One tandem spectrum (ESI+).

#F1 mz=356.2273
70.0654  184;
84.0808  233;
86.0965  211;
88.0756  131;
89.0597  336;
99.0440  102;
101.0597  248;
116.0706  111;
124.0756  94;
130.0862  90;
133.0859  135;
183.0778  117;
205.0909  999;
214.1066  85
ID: Tentative composition C15H34NO8+. A better scan would help confirm this. Estimated probability 0.81. Observed at 2.4 min.
Peaks:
  89.0597: C4H9O2+
  99.0440: C5H7O2+
  101.0597: C5H9O2+
  133.0859: C6H13O3+

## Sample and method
Organism: Homo sapiens
Mass spectrometer: Q Exactive
Study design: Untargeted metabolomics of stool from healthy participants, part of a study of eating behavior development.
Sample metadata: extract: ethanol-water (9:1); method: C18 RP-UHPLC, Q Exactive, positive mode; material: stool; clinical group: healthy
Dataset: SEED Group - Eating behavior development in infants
